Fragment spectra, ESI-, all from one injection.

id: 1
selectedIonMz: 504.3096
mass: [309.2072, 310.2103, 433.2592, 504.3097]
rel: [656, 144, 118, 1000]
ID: Ion C25H47NO7P-, likely [M-H]- of C25H48NO7P; structure open. Likely class: Glycerophospholipids. A better scan would help confirm this. Confidence 0.92.
Peaks: 504.3097 C25H47NO7P- precursor; 309.2072 C18H29O4-
Possible structures for C25H48NO7P [M-H]- (probability): CCCCCC=CCC=CCCCCCCCC(=O)OCC(O)COP(=O)(O)OCCN(C)C (in silico) (12%); CCCCCC=CCC=CCCCCCCCC(=O)OC(CO)COP(=O)(O)OCCN(C)C (12%); something else (76%)

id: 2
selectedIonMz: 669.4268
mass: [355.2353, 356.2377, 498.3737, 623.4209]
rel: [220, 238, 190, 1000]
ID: Ion formula C33H58N5O9-; adduct and structure open. What was isolated is the M+1 isotope of that ion.

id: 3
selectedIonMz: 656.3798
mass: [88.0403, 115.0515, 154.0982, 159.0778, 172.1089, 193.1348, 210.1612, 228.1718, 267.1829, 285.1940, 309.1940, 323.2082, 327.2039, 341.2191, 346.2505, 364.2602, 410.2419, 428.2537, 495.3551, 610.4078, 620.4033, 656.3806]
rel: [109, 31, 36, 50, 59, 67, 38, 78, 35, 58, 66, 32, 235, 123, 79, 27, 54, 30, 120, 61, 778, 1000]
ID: Ion C32H55ClN5O7-, likely [M+Cl]- of C32H55N5O7; structure open. This ion alone may not settle the call. Confidence 0.80.
Peaks: 656.3806 C32H55ClN5O7- precursor; 620.4033 C32H54N5O7-; 495.3551 C26H47N4O5-; 346.2505 C20H32N3O2-; 341.2191 C16H29N4O4-; 327.2039 C15H27N4O4-; 309.1940 C15H25N4O3-; 285.1940 C13H25N4O3-; 267.1829 C13H23N4O2-; 228.1718 C11H22N3O2-; 210.1612 C11H20N3O-; 193.1348 C11H17N2O-; 172.1089 C7H14N3O2-; 159.0778 C6H11N2O3-; 154.0982 C7H12N3O-; 115.0515 C4H7N2O2-; 88.0403 C3H6NO2-

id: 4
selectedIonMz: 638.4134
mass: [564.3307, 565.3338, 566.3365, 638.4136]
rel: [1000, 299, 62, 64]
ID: Ion C32H56N5O8-, likely [M-H]- of C32H57N5O8; structure open. A better scan would help confirm this. Confidence 0.92.
Peaks: 638.4136 C32H56N5O8- precursor; 564.3307 C29H46N3O8-

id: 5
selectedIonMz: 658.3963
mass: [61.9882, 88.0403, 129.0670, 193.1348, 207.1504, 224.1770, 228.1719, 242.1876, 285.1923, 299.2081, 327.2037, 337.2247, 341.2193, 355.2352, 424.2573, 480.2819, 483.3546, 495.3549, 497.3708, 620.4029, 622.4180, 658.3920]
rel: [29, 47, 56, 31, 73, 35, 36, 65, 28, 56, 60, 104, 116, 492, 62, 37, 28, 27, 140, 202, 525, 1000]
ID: Best ion formula, uncertain: C32H57ClN5O7-. Confidence 0.58.
Peaks: 658.3920 C32H57ClN5O7- precursor; 622.4180 C32H56N5O7-; 497.3708 C26H49N4O5-; 495.3549 C26H47N4O5-; 483.3546 C25H47N4O5-; 480.2819 C23H38N5O6-; 355.2352 C17H31N4O4-; 341.2193 C16H29N4O4-; 337.2247 C17H29N4O3-; 327.2037 C15H27N4O4-; 299.2081 C14H27N4O3-; 285.1923 C13H25N4O3-; 242.1876 C12H24N3O2-; 228.1719 C11H22N3O2-; 224.1770 C12H22N3O-; 207.1504 C12H19N2O-; 193.1348 C11H17N2O-; 129.0670 C5H9N2O2-; 88.0403 C3H6NO2-

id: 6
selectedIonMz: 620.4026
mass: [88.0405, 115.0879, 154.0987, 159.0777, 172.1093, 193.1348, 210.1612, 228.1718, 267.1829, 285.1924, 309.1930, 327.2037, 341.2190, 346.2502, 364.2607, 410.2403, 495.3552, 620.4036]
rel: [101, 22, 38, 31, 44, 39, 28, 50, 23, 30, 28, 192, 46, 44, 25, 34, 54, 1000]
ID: Best ion formula, uncertain: C32H54N5O7-. Confidence 0.58.
Peaks: 620.4036 C32H54N5O7- precursor; 495.3552 C26H47N4O5-; 410.2403 C19H32N5O5-; 364.2607 C20H34N3O3-; 346.2502 C20H32N3O2-; 341.2190 C16H29N4O4-; 327.2037 C15H27N4O4-; 309.1930 C15H25N4O3-; 285.1924 C13H25N4O3-; 267.1829 C13H23N4O2-; 228.1718 C11H22N3O2-; 210.1612 C11H20N3O-; 193.1348 C11H17N2O-; 172.1093 C7H14N3O2-; 159.0777 C6H11N2O3-; 154.0987 C7H12N3O-; 115.0879 C5H11N2O-; 88.0405 C3H6NO2-

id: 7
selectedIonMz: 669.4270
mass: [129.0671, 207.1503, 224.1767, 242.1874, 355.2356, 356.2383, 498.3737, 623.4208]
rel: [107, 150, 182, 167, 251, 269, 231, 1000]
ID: Ion formula C33H58N5O9-; adduct and structure open. What was isolated is the M+1 isotope of that ion.

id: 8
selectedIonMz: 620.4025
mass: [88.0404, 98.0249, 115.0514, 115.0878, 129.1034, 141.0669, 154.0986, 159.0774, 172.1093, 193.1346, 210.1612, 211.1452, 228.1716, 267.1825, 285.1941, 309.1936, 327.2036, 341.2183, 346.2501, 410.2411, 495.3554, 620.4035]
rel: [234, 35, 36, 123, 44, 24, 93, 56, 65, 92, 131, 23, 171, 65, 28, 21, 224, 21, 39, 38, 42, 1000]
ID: Ion C32H54N5O7-, likely [M-H]- of C32H55N5O7; structure open. Confidence 0.86.
Peaks: 620.4035 C32H54N5O7- precursor; 495.3554 C26H47N4O5-; 410.2411 C19H32N5O5-; 346.2501 C20H32N3O2-; 327.2036 C15H27N4O4-; 309.1936 C15H25N4O3-; 285.1941 C13H25N4O3-; 267.1825 C13H23N4O2-; 228.1716 C11H22N3O2-; 211.1452 C11H19N2O2-; 210.1612 C11H20N3O-; 193.1346 C11H17N2O-; 172.1093 C7H14N3O2-; 159.0774 C6H11N2O3-; 154.0986 C7H12N3O-; 141.0669 C6H9N2O2-; 129.1034 C6H13N2O-; 115.0878 C5H11N2O-; 115.0514 C4H7N2O2-; 98.0249 C4H4NO2-; 88.0404 C3H6NO2-

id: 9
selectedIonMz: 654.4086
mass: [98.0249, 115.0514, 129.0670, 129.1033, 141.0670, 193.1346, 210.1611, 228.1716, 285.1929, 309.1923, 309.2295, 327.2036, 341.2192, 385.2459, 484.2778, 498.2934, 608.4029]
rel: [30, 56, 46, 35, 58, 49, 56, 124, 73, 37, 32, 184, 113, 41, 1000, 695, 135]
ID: Best ion formula, uncertain: C32H56N5O9-. Confidence 0.51.
Peaks: 608.4029 C31H54N5O7-; 498.2934 C23H40N5O7-; 484.2778 C22H38N5O7-; 385.2459 C18H33N4O5-; 341.2192 C16H29N4O4-; 327.2036 C15H27N4O4-; 285.1929 C13H25N4O3-; 228.1716 C11H22N3O2-; 210.1611 C11H20N3O-; 193.1346 C11H17N2O-; 141.0670 C6H9N2O2-; 129.0670 C5H9N2O2-; 115.0514 C4H7N2O2-

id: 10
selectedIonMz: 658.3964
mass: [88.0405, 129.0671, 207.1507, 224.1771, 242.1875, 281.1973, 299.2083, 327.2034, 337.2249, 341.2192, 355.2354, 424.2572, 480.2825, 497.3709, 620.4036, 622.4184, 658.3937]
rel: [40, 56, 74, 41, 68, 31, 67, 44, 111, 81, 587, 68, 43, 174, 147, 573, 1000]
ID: Best ion formula, uncertain: C32H57ClN5O7-. A better scan would help confirm this. Confidence 0.70.
Peaks: 658.3937 C32H57ClN5O7- precursor; 622.4184 C32H56N5O7-; 497.3709 C26H49N4O5-; 480.2825 C23H38N5O6-; 355.2354 C17H31N4O4-; 341.2192 C16H29N4O4-; 337.2249 C17H29N4O3-; 327.2034 C15H27N4O4-; 299.2083 C14H27N4O3-; 281.1973 C13H29O6-; 242.1875 C12H24N3O2-; 224.1771 C12H22N3O-; 207.1507 C12H19N2O-; 129.0671 C5H9N2O2-; 88.0405 C3H6NO2-
Possible structures for C32H57N5O7 [M+Cl]- (probability): emericellamide F, CCCCCCCCC(C)C1CC(=O)NCC(=O)NC(C(C)C)C(=O)NC(CC(C)C)C(=O)NC(C)C(=O)NC(C)C(=O)O1 (6%); emericellamide E, CCCCCCCCCC1OC(=O)C(C)NC(=O)C(C)NC(=O)C(CC(C)C)NC(=O)C(C(C)C)NC(=O)CNC(=O)C1C (5%); something else (89%)

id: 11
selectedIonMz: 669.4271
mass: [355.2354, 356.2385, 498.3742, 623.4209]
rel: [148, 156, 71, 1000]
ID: Ion formula C33H58N5O9-; adduct and structure open. What was isolated is the M+1 isotope of that ion.

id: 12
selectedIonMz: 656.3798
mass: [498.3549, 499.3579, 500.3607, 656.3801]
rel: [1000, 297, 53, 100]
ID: Ion C32H55ClN5O7-, likely [M+Cl]- of C32H55N5O7; structure open. This ion alone may not settle the call. Confidence 0.81.
Peaks: 656.3801 C32H55ClN5O7- precursor; 498.3549 C26H48N3O6-

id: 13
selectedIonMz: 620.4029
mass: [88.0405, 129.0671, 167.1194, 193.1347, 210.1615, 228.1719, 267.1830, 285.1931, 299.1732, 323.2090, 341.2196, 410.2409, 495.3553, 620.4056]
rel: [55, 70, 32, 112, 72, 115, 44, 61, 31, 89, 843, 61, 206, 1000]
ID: Ion C32H54N5O7-, likely [M-H]- of C32H55N5O7; structure open. Likely class: Peptidomimetics. Confidence 0.86.
Peaks: 620.4056 C32H54N5O7- precursor; 495.3553 C26H47N4O5-; 410.2409 C19H32N5O5-; 341.2196 C16H29N4O4-; 323.2090 C16H27N4O3-; 285.1931 C13H25N4O3-; 267.1830 C13H23N4O2-; 228.1719 C11H22N3O2-; 210.1615 C11H20N3O-; 193.1347 C11H17N2O-; 129.0671 C5H9N2O2-; 88.0405 C3H6NO2-

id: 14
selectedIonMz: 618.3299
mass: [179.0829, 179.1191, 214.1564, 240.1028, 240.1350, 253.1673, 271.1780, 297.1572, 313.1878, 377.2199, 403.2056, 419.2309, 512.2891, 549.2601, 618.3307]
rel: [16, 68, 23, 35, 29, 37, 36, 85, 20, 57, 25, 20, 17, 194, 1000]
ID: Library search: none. No confident formula.

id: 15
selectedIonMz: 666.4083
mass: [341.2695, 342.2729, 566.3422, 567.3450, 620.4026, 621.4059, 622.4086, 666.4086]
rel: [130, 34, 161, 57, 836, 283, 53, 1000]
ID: Ion formula C33H56N5O9-; adduct and structure open. A better scan would help confirm this. Confidence 0.95.
Peaks: 666.4086 C33H56N5O9- precursor; 620.4026 C32H54N5O7-; 341.2695 C20H37O4-

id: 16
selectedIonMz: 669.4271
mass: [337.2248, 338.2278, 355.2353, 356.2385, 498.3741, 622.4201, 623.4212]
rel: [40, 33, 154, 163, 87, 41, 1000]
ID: Ion formula C33H58N5O9-; adduct and structure open. What was isolated is the M+1 isotope of that ion.

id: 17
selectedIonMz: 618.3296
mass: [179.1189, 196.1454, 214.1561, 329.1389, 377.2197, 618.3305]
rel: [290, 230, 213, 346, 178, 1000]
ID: Best ion formula, uncertain: C34H44N5O6-. Confidence 0.53.
Peaks: 618.3305 C34H44N5O6- precursor; 377.2197 C19H29N4O4-; 329.1389 C19H21O5-; 214.1561 C10H20N3O2-; 196.1454 C10H18N3O-; 179.1189 C10H15N2O-

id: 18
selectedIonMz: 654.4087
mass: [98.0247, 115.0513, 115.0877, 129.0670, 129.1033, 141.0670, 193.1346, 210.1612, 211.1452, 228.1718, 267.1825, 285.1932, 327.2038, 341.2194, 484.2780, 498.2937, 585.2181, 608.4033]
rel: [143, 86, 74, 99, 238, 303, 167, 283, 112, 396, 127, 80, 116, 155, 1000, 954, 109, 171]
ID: Best ion formula, uncertain: C32H56N5O9-. Confidence 0.51.
Peaks: 608.4033 C31H54N5O7-; 498.2937 C23H40N5O7-; 484.2780 C22H38N5O7-; 341.2194 C16H29N4O4-; 327.2038 C15H27N4O4-; 285.1932 C13H25N4O3-; 267.1825 C13H23N4O2-; 228.1718 C11H22N3O2-; 211.1452 C11H19N2O2-; 210.1612 C11H20N3O-; 193.1346 C11H17N2O-; 141.0670 C6H9N2O2-; 129.1033 C6H13N2O-; 129.0670 C5H9N2O2-; 115.0877 C5H11N2O-; 115.0513 C4H7N2O2-; 98.0247 C4H4NO2-

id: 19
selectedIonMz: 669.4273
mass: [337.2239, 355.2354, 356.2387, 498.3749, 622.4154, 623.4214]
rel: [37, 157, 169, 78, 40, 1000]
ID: Ion formula C33H58N5O9-; adduct and structure open. What was isolated is the M+1 isotope of that ion.

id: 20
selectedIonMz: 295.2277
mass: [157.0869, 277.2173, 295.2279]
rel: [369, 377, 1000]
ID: Tentatively the lipid FA 18:2;O (C18H32O3, [M-H]-). Confidence 0.56.
Peaks: 295.2279 C18H31O3- precursor; 277.2173 C18H29O2-; 157.0869 C8H13O3-

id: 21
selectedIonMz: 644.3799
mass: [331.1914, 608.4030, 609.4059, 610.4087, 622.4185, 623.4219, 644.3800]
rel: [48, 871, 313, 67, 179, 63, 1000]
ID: Ion C31H55ClN5O7-, likely [M+Cl]- of C31H55N5O7; structure open. Likely class: Peptidomimetics. A better scan would help confirm this. Confidence 0.88.
Peaks: 644.3800 C31H55ClN5O7- precursor; 608.4030 C31H54N5O7-

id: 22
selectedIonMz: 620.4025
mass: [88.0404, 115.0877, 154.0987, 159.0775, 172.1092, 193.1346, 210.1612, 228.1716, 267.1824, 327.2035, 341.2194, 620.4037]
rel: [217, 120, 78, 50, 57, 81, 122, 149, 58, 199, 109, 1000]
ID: Ion C32H54N5O7-, likely [M-H]- of C32H55N5O7; structure open. Confidence 0.85.
Peaks: 620.4037 C32H54N5O7- precursor; 341.2194 C16H29N4O4-; 327.2035 C15H27N4O4-; 267.1824 C13H23N4O2-; 228.1716 C11H22N3O2-; 210.1612 C11H20N3O-; 193.1346 C11H17N2O-; 172.1092 C7H14N3O2-; 159.0775 C6H11N2O3-; 154.0987 C7H12N3O-; 115.0877 C5H11N2O-; 88.0404 C3H6NO2-
